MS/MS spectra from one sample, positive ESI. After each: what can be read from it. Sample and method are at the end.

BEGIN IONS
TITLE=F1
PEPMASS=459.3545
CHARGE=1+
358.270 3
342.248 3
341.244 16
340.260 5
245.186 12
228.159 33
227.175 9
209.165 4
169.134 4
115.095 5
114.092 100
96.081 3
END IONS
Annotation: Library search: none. No confident formula. By mass alone: 114.092 C6H12NO+. It comes off at 2.1 min.

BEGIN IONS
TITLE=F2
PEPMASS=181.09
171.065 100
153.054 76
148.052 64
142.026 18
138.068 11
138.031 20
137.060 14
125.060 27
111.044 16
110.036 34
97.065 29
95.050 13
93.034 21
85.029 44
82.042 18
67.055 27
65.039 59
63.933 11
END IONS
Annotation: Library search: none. No confident formula. It comes off at 2.0 min.

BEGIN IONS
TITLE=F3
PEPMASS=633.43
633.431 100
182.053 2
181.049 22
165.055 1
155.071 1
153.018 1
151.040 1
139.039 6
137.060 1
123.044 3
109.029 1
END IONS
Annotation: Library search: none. No confident formula. By mass alone: 139.039 C7H7O3+, 123.044 C7H7O2+. It comes off at 2.0 min.

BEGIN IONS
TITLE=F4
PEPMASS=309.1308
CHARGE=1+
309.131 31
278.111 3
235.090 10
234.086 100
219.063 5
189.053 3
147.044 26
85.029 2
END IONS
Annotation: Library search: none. No confident formula. It comes off at 1.8 min.

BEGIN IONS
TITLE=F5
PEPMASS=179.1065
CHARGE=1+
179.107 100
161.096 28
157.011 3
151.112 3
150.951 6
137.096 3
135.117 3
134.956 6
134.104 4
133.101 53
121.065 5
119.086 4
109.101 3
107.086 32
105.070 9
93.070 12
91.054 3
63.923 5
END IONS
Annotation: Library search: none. No confident formula. By mass alone: 135.117 C10H15+, 133.101 C10H13+, 121.065 C8H9O+, 119.086 C9H11+, 109.101 C8H13+, 107.086 C8H11+, 105.070 C8H9+, 93.070 C7H9+, 91.054 C7H7+. It comes off at 2.3 min.

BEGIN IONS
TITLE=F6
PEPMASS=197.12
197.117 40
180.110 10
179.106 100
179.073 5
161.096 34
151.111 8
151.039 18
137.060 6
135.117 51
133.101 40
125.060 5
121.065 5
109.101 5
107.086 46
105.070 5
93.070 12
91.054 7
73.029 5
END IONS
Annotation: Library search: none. No confident formula. It comes off at 2.1 min.

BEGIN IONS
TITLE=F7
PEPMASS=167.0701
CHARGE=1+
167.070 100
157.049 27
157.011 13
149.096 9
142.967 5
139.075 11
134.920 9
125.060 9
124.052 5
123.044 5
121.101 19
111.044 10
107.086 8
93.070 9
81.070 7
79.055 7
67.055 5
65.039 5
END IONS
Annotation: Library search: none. No confident formula. By mass alone: 125.060 C7H9O2+, 123.044 C7H7O2+, 111.044 C6H7O2+, 107.086 C8H11+, 93.070 C7H9+, 81.070 C6H9+, 79.055 C6H7+, 67.055 C5H7+, 65.039 C5H5+. It comes off at 2.1 min.

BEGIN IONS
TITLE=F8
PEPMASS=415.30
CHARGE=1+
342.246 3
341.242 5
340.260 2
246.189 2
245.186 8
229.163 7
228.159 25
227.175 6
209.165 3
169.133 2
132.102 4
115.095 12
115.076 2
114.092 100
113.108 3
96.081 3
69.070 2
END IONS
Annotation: Tentative composition C21H40N3O5+. What was isolated is the M+1 isotope of that ion. It comes off at 2.1 min.

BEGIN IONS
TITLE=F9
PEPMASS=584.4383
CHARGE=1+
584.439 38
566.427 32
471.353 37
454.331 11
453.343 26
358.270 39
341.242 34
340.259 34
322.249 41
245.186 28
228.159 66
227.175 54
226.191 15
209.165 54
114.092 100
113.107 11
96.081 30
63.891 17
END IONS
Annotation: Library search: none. No confident formula. By mass alone: 114.092 C6H12NO+, 113.107 C6H13N2+, 96.081 C6H10N+. It comes off at 1.9 min.

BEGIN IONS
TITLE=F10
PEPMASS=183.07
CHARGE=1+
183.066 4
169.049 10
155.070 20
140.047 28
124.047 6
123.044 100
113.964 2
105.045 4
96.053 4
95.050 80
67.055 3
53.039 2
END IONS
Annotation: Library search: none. No confident formula. It comes off at 2.0 min.

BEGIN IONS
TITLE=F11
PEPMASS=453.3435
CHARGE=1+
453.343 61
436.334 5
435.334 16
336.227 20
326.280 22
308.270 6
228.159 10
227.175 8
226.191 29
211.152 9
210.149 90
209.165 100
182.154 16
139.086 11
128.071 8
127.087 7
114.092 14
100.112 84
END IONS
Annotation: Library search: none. No confident formula. By mass alone: 128.071 C6H10NO2+, 127.087 C6H11N2O+, 114.092 C6H12NO+, 100.112 C6H14N+. It comes off at 2.0 min.

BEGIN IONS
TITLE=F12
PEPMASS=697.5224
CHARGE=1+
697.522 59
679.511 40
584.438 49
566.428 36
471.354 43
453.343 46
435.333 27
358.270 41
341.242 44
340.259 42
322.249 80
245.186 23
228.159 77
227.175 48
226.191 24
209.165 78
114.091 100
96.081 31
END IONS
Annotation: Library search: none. No confident formula. By mass alone: 114.091 C6H12NO+, 96.081 C6H10N+. It comes off at 2.0 min.

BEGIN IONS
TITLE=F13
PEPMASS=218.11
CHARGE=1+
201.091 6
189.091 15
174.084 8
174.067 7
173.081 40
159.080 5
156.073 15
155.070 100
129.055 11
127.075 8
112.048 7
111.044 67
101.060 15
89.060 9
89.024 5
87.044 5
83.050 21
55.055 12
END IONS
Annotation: Tentatively Lactone G (AA-DEG), O=C1CCCCC(=O)OCCOCCO1 (C10H16O5, [M+H]+). What was isolated is the M+1 isotope of that ion. It comes off at 2.1 min.

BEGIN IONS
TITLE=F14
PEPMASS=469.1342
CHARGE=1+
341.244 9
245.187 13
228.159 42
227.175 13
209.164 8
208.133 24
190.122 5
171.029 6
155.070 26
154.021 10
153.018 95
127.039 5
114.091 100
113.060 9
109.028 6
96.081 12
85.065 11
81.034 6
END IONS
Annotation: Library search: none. No confident formula. By mass alone: 114.091 C6H12NO+, 113.060 C6H9O2+, 109.028 C6H5O2+, 96.081 C6H10N+, 85.065 C5H9O+, 81.034 C5H5O+. It comes off at 2.2 min.

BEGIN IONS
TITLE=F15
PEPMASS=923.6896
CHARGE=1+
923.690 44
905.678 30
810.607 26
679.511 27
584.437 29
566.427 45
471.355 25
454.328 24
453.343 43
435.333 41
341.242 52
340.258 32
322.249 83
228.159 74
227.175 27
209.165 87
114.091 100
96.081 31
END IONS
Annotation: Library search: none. No confident formula. By mass alone: 114.091 C6H12NO+, 96.081 C6H10N+. It comes off at 2.2 min.

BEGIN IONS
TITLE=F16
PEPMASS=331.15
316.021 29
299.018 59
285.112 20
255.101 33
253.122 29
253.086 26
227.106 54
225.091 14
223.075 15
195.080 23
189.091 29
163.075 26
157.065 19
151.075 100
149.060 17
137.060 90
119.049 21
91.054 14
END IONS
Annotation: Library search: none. No confident formula. By mass alone: 91.054 C7H7+. It comes off at 2.0 min.

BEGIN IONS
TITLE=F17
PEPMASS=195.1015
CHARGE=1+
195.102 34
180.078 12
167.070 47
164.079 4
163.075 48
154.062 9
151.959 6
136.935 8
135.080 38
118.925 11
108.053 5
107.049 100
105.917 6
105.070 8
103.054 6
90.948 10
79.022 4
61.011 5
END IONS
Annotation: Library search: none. No confident formula. By mass alone: 135.080 C9H11O+, 107.049 C7H7O+, 105.070 C8H9+, 103.054 C8H7+. It comes off at 2.0 min.

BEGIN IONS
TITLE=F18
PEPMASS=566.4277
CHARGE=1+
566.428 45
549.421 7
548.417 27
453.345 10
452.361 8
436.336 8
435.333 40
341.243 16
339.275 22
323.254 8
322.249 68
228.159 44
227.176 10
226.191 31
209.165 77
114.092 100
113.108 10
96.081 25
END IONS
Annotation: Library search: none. No confident formula. By mass alone: 114.092 C6H12NO+, 113.108 C6H13N2+, 96.081 C6H10N+. It comes off at 2.1 min.

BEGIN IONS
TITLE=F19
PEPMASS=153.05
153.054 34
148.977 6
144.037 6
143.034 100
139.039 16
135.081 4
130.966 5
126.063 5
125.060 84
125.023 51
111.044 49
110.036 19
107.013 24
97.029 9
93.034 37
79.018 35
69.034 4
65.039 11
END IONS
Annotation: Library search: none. No confident formula. By mass alone: 65.039 C5H5+. It comes off at 1.9 min.

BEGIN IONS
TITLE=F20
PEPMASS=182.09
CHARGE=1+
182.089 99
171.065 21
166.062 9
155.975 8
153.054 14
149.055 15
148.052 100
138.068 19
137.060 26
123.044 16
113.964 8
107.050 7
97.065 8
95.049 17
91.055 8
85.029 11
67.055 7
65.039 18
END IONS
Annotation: Tentative composition C10H13O3+. What was isolated is the M+1 isotope of that ion. It comes off at 2.1 min.

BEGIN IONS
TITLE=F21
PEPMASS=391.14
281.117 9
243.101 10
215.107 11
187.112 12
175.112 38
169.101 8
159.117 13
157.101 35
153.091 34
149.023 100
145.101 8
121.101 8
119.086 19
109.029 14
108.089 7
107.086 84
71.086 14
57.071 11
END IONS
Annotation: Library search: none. No confident formula. By mass alone: 169.101 C13H13+, 159.117 C12H15+, 157.101 C12H13+, 145.101 C11H13+, 119.086 C9H11+, 109.029 C6H5O2+, 107.086 C8H11+, 71.086 C5H11+, 57.071 C4H9+. It comes off at 2.0 min.

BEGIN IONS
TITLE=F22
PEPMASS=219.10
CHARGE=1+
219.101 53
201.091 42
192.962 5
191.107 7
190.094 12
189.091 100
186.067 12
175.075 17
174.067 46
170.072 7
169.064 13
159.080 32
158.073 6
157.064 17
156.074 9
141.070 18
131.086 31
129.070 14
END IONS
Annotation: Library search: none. No confident formula. By mass alone: 141.070 C11H9+, 131.086 C10H11+, 129.070 C10H9+. It comes off at 2.2 min.

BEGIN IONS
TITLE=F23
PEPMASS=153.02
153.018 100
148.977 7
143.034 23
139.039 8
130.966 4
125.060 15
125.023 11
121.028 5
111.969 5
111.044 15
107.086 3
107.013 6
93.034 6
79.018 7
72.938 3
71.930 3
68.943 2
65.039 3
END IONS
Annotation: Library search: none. No confident formula. By mass alone: 125.023 C6H5O3+, 93.034 C6H5O+, 79.018 C5H3O+, 65.039 C5H5+. It comes off at 1.8 min.

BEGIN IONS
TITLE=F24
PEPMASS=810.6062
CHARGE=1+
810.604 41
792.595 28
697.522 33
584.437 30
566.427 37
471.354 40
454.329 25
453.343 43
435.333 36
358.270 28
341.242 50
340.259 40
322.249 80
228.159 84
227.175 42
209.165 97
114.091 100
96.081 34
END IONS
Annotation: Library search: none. No confident formula. By mass alone: 114.091 C6H12NO+, 96.081 C6H10N+. It comes off at 2.1 min.

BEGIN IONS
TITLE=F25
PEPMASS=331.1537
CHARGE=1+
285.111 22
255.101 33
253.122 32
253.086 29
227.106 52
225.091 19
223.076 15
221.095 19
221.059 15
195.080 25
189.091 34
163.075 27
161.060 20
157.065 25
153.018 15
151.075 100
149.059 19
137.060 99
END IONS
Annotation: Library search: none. No confident formula. It comes off at 2.2 min.

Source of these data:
Source: Euphorbiaceae
Acquired on: Q-Exactive Plus
Preparation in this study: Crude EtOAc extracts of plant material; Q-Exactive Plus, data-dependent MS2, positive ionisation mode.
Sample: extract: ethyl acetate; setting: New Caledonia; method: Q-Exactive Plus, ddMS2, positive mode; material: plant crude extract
Dataset: New Caledonian Euphorbiaceae part1
